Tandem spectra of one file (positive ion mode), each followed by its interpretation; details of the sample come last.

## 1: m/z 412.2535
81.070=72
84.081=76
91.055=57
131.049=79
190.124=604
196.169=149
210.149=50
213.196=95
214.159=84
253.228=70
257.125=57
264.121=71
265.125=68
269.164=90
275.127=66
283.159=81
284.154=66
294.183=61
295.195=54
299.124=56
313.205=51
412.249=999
Low-mass fragments fit 91.055 C7H7+, 84.081 C5H10N+, 81.070 C6H9+. No formula scored well. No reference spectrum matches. It comes off at 30.6 min.

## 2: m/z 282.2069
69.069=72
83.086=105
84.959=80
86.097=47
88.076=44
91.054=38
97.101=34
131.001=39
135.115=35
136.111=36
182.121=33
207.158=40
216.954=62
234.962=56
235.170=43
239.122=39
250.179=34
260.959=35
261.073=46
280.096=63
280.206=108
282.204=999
Mass differences fit CH4O to 250.179. Low-mass fragments fit 97.101 C7H13+, 91.054 C7H7+, 88.076 C4H10NO+, 83.086 C6H11+. No formula scored well. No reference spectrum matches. It comes off at 30.6 min.

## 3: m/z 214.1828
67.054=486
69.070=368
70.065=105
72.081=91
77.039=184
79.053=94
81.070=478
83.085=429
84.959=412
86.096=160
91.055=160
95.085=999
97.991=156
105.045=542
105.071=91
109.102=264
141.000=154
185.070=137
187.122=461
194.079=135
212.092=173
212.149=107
Best ion formula, uncertain: C12H24NO2+. Confidence 0.57. It comes off at 30.6 min.
Annotated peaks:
- 67.054 C5H7+
- 69.070 C5H9+
- 77.039 C6H5+
- 79.053 C6H7+
- 81.070 C6H9+
- 83.085 C6H11+
- 91.055 C7H7+
- 95.085 C7H11+
- 105.071 C8H9+
- 109.102 C8H13+

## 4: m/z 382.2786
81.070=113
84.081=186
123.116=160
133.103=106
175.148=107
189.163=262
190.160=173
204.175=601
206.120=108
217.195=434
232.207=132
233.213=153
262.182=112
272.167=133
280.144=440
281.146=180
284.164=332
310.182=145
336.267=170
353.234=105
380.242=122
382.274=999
Low-mass fragments fit 123.116 C9H15+, 84.081 C5H10N+, 81.070 C6H9+. No formula scored well. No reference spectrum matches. It comes off at 30.6 min.

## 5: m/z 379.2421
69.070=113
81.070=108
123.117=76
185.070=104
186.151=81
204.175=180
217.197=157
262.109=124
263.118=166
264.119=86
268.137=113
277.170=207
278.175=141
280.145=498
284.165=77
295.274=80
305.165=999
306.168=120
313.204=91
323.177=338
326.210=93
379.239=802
Mass differences fit C4H8 to 323.177. Low-mass fragments fit 123.117 C9H15+, 81.070 C6H9+, 69.070 C5H9+. No formula scored well. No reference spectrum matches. It comes off at 30.7 min.

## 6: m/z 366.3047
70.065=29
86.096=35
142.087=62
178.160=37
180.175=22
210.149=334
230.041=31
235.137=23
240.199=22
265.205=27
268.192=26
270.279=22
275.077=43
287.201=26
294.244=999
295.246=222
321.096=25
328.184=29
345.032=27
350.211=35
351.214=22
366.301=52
Ranked ion formulas (unconfirmed): C22H40NO3+ 0.65. If right, neutral C22H39NO3, [M+H]+. If C22H40NO3+: main product ions: 294.244 C18H32NO2+, 210.149 C12H20NO2+, 142.087 C7H12NO2+. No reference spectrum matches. It comes off at 30.7 min.

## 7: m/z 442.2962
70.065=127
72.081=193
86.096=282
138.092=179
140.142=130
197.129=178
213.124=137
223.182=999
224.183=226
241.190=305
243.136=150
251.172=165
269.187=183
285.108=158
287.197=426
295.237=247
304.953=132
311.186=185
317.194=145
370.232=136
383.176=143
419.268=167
Low-mass fragments fit 86.096 C5H12N+, 72.081 C4H10N+, 70.065 C4H8N+. No formula scored well. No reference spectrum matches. It comes off at 30.7 min.

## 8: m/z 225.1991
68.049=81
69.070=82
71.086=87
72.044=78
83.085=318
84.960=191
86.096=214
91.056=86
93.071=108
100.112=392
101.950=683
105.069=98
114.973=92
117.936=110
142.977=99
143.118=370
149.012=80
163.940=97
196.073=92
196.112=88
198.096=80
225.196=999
Best ion formula, uncertain: C13H25N2O+. Confidence 0.56. It comes off at 30.7 min.
Annotated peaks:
- 68.049 C4H6N+
- 69.070 C5H9+
- 71.086 C5H11+
- 72.044 C3H6NO+
- 83.085 C6H11+
- 86.096 C5H12N+
- 93.071 C7H9+
- 100.112 C6H14N+
- 105.069 C8H9+
- 143.118 C7H15N2O+
- 225.196 precursor

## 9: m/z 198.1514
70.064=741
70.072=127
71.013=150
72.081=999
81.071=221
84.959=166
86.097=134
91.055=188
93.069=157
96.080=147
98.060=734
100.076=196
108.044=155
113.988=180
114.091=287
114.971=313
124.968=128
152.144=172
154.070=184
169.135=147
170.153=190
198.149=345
Best ion formula, uncertain: C11H20NO2+. Confidence 0.59. It comes off at 30.8 min.
Annotated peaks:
- 70.064 C4H8N+
- 71.013 C3H3O2+
- 72.081 C4H10N+
- 81.071 C6H9+
- 86.097 C5H12N+
- 91.055 C7H7+
- 93.069 C7H9+
- 96.080 C6H10N+
- 98.060 C5H8NO+
- 100.076 C5H10NO+
- 108.044 C6H6NO+
- 114.091 C6H12NO+
- 152.144 C10H18N+
- 198.149 precursor

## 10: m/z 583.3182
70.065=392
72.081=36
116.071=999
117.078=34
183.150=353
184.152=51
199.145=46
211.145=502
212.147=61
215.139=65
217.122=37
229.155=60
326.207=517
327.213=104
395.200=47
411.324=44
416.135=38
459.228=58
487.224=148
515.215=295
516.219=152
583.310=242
Low-mass fragments fit 116.071 C5H10NO2+, 70.065 C4H8N+. No formula scored well. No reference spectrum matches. It comes off at 30.9 min.

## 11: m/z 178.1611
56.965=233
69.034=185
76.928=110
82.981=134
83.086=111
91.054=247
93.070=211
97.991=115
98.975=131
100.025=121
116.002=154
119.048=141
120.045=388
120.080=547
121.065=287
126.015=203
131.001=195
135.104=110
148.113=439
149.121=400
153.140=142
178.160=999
Ion C12H20N+, likely [M+H]+ of C12H19N; structure open. It comes off at 30.9 min.

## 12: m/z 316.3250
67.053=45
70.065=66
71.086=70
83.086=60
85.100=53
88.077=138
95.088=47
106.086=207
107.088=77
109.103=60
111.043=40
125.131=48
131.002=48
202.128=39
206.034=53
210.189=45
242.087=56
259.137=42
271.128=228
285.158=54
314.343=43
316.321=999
Low-mass fragments fit 71.086 C5H11+, 70.065 C4H8N+. No formula scored well. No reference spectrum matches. It comes off at 31.0 min.

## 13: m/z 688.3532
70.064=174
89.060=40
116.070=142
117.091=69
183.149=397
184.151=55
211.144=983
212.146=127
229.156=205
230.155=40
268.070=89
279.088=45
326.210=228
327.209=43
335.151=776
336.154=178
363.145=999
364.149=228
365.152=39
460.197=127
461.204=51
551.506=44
Low-mass fragments fit 117.091 C6H13O2+, 116.070 C5H10NO2+. No formula scored well. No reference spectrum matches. It comes off at 31.0 min.

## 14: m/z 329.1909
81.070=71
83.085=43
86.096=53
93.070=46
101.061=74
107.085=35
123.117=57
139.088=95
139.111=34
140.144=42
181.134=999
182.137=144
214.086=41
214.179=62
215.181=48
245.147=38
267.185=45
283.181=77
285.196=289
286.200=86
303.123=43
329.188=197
Low-mass fragments fit 123.117 C9H15+, 86.096 C5H12N+, 81.070 C6H9+. No formula scored well. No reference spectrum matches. It comes off at 31.0 min.

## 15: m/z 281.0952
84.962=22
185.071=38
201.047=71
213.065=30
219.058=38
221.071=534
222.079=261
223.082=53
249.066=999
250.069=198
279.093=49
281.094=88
Best ion formula, uncertain: C16H13N2O3+. Confidence 0.69. It comes off at 31.1 min.
Annotated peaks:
- 221.071 C14H9N2O+
- 222.079 C14H10N2O+•
- 249.066 C15H9N2O2+
- 281.094 precursor

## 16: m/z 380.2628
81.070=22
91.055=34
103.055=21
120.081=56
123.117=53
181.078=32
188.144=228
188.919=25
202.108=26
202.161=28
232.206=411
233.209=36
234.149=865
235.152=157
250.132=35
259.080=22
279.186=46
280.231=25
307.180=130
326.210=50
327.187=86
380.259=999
Ranked ion formulas (unconfirmed): C25H34NO2+ 0.72. If right, neutral C25H33NO2, [M+H]+. If C25H34NO2+: assigned ions: 234.149 C14H20NO2+, 232.206 C16H26N+, 188.144 C13H18N+, 123.117 C9H15+, 120.081 C8H10N+. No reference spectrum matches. It comes off at 31.1 min.

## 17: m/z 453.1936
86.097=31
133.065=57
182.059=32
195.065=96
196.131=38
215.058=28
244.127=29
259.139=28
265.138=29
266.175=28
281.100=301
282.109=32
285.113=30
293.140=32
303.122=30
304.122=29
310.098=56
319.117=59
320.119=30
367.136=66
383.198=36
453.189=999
Low-mass fragments fit 86.097 C5H12N+. No formula scored well. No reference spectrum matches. It comes off at 31.1 min.

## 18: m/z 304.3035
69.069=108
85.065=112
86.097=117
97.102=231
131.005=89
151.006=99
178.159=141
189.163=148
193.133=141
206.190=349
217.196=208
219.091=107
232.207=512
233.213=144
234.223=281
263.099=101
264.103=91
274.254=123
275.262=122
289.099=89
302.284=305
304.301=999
Best ion formula, uncertain: C21H38N+. Confidence 0.83. It comes off at 31.1 min.
Annotated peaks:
- 69.069 C5H9+
- 86.097 C5H12N+
- 97.102 C7H13+
- 178.159 C12H20N+
- 189.163 C14H21+
- 206.190 C14H24N+
- 217.196 C16H25+
- 232.207 C16H26N+
- 233.213 C16H27N+•
- 234.223 C16H28N+
- 274.254 C19H32N+
- 304.301 precursor

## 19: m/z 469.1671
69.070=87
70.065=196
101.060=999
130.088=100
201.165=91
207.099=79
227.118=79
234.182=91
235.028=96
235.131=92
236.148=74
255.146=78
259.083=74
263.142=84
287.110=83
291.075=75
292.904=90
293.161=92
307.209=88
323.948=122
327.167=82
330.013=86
Low-mass fragments fit 101.060 C5H9O2+, 70.065 C4H8N+, 69.070 C5H9+. No formula scored well. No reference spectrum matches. It comes off at 31.1 min.

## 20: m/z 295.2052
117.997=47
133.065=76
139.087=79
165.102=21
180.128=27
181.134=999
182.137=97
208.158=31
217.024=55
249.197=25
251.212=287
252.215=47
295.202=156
Ion C16H27N2O3+, likely [M+H]+ of C16H26N2O3; structure open. Confidence 0.82. It comes off at 31.2 min.
Annotated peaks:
- 133.065 C9H9O+
- 139.087 C7H11N2O+
- 181.134 C10H17N2O+
- 251.212 C15H27N2O+
- 295.202 precursor

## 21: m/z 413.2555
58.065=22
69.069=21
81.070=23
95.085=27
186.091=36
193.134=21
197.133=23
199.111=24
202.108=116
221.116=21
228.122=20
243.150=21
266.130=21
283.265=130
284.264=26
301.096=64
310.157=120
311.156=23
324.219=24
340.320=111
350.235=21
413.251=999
Low-mass fragments fit 95.085 C7H11+, 81.070 C6H9+, 69.069 C5H9+, 58.065 C3H8N+. No formula scored well. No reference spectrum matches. It comes off at 31.2 min.

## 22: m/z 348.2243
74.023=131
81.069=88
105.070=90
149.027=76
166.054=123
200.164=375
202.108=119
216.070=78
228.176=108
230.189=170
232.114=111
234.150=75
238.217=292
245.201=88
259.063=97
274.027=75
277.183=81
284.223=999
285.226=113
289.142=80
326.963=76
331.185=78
Best ion formula, uncertain: C17H34NO4S+. Confidence 0.61. It comes off at 31.2 min.
Annotated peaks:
- 74.023 C2H4NO2+
- 81.069 C6H9+
- 105.070 C8H9+
- 149.027 C5H9O3S+
- 166.054 C5H12NO3S+
- 200.164 C11H22NO2+
- 202.108 C9H16NO4+
- 238.217 C15H28NO+
- 277.183 C14H29O3S+
- 284.223 C16H30NO3+

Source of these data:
Instrument: maXis
Study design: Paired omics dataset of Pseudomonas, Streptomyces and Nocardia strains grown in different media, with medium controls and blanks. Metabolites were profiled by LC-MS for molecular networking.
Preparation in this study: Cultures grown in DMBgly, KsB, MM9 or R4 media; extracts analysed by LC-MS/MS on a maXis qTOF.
Run details: medium: MM9; run type: medium control
Data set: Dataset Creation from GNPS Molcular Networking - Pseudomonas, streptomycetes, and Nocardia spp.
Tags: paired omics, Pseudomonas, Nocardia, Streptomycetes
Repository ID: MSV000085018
